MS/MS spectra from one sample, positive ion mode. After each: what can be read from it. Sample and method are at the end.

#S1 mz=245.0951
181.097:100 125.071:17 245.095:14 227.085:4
Peaks explained: 227.085 C10H15N2O2S+, 181.097 C9H13N2O2+, 125.071 C6H9N2O+. [M+H]+ of C10H16N2O3S; a weak lead is Cyclo(L-Pro-OMet), C[S+]([O-])CCC1NC(=O)C2CCCN2C1=O or something close to it. Confidence 0.62. Retention time: 25 s.
Ranked candidates for C10H16N2O3S [M+H]+: 0.62 Cyclo(L-Pro-OMet), C[S+]([O-])CCC1NC(=O)C2CCCN2C1=O; 0.38 other

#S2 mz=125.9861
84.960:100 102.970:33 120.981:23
Reads as calcium adduct ion (CaC3H4NO2+). Confidence 0.65. Retention time: 21 s.

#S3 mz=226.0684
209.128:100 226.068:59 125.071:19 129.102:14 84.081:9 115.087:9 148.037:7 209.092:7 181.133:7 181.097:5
Tentative composition C8H13NNaO5+. Another ion of the same compound would help confirm this. Retention time: 23 s.

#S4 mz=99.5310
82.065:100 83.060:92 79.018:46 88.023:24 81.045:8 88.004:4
No confident match or formula. Retention time: 22 s.

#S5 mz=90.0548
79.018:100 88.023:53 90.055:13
Tentative composition C3H8NO2+. Some main peaks are unassigned, so the spectrum may be mixed. Retention time: 22 s.

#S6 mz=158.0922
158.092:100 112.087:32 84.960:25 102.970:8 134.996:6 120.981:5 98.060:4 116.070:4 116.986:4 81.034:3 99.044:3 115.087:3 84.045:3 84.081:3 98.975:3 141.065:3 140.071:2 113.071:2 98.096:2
Precursor loses CH2O2 to 112.087. Main product ions: 116.070 C5H10NO2+, 115.087 C5H11N2O+, 112.087 C5H10N3+, 99.044 C5H7O2+, 98.060 C5H8NO+, 81.034 C5H5O+. Ion C6H12N3O2+, likely [M+H]+ of C6H11N3O2; structure open. Retention time: 23 s.

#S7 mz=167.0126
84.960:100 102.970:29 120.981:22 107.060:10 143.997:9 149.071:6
Likely inorganic or metal-containing ion. Confidence 0.80. Retention time: 22 s.

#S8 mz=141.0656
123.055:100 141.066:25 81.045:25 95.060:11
Precursor loses H2O to 123.055, CH2O2 to 95.060, C2H4O2 to 81.045. [M+H]+ of C6H8N2O2; best candidate, uncertain: imidazole propionate, O=C(O)CCc1c[nH]cn1. Likely class: Azoles. Confidence 0.53. Retention time: 22 s.
Ranked candidates for C6H8N2O2 [M+H]+: 0.53 imidazole propionate, O=C(O)CCc1c[nH]cn1; 0.05 2-(1,2-dihydropyrazin-2-yl)acetic acid, O=C(O)CC1C=NC=CN1; 0.42 other

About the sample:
Source: Homo sapiens
Instrument: Q Exactive
Sample: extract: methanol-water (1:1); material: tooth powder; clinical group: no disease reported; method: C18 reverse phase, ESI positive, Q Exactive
Study: phase2 1000 teeth
